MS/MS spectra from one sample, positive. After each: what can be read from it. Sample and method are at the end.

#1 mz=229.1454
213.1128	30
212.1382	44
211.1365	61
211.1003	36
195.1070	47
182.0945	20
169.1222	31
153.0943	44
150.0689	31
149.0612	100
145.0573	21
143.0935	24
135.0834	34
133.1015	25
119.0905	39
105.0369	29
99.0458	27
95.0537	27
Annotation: Ion formula probably C12H21O4+. Much of the strong signal is not assigned to this ion. RT 123 s.

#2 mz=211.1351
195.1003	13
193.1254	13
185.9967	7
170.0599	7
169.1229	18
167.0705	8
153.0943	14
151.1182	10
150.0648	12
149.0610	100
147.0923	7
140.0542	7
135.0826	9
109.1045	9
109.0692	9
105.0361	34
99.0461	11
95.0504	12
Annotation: Likely formula C12H18O3 ([M+H]+, ion C12H19O3+). Estimated probability 0.77. RT 124 s.
Peak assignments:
193.1254 C12H17O2+ (loss of H2O)
169.1229 C10H17O2+ (loss of C2H2O)
167.0705 C9H11O3+ (loss of C3H8)
149.0610 C9H9O2+ (loss of C3H10O)
135.0826 C9H11O+ (loss of C3H8O2)
105.0361 C7H5O+
99.0461 C5H7O2+
95.0504 C6H7O+

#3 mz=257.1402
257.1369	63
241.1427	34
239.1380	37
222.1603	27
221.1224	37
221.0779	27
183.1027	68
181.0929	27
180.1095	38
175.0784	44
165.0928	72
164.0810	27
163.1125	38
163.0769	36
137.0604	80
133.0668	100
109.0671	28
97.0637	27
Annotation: Candidate ion formulas, none certain: C13H21O5+, score 0.51. Top candidate: [M+H]+ of C13H20O5. If C13H21O5+: peaks explained: 183.1027 C10H15O3+, 175.0784 C11H11O2+, 165.0928 C10H13O2+, 163.1125 C11H15O+, 163.0769 C10H11O2+, 137.0604 C8H9O2+, 133.0668 C9H9O+, 109.0671 C7H9O+. RT 129 s.

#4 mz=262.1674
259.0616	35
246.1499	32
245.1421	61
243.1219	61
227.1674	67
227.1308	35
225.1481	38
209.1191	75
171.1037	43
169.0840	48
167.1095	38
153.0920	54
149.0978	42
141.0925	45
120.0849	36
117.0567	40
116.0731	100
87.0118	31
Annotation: Precursor loses NH3 to 245.1421, H2O + NH3 to 227.1308, C3H9NO2 to 171.1037. Low-mass fragments fit 116.0731 C5H10NO2+. RT 131 s.

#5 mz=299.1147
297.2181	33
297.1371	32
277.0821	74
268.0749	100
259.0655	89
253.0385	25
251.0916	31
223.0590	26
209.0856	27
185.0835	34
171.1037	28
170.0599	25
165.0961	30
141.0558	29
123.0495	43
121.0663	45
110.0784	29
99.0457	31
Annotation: Ion formula probably C14H19O7+. Possibly formed in the source. Much of the strong signal is not assigned to this ion. RT 131 s.

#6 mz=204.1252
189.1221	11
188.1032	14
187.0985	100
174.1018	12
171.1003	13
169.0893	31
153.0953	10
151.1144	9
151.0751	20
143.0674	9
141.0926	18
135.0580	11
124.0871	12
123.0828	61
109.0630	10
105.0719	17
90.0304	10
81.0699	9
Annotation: Ion formula probably C9H18NO4+. Estimated probability 0.83. RT 134 s.
Peak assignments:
187.0985 C9H15O4+ (loss of NH3)
151.0751 C9H11O2+ (loss of 2 H2O + NH3)
141.0926 C8H13O2+ (loss of CH5NO2)
123.0828 C8H11O+ (loss of CH7NO3)
105.0719 C8H9+ (loss of CH9NO4)
81.0699 C6H9+

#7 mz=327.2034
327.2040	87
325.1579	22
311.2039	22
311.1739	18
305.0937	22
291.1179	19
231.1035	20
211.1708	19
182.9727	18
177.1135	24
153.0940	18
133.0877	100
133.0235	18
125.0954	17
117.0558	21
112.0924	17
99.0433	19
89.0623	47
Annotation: [M+H]+ of C14H30O8; best candidate, uncertain: heptaethylene glycol, OCCOCCOCCOCCOCCOCCOCCO. Much of the strong signal is not assigned to this ion. RT 135 s.

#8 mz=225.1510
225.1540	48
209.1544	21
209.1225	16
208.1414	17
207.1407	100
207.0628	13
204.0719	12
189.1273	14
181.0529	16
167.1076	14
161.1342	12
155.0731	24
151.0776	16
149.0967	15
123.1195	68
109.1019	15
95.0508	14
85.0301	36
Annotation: Ion formula probably C13H21O3+. Estimated probability 0.86. RT 136 s.
Peak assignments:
207.1407 C13H19O2+ (loss of H2O)
189.1273 C13H17O+ (loss of 2 H2O)
167.1076 C10H15O2+ (loss of C3H6O)
161.1342 C12H17+ (loss of CH2O2 + H2O)
155.0731 C8H11O3+ (loss of C5H10)
151.0776 C9H11O2+ (loss of C4H10O)
149.0967 C10H13O+ (loss of C3H8O2)
123.1195 C9H15+
109.1019 C8H13+
95.0508 C6H7O+
85.0301 C4H5O2+
Possible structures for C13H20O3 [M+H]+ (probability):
CC(=O)C=CC12OC1(C)CC(O)CC2(C)C 13%
Annuionone A, CC(=O)CCC1C2(C)COC1(C)CC(=O)C2 4%
something else 83%

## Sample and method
Species: Homo sapiens
MS platform: maXis
Preparation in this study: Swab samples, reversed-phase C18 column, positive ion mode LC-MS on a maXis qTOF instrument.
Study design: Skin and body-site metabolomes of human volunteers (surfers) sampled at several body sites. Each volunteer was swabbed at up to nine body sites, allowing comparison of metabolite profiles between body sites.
Sample: material: swab, mouth; method: C18 column, positive mode, maXis
Dataset: Surferbiome Morocco
Keywords: surferbiome, americangut
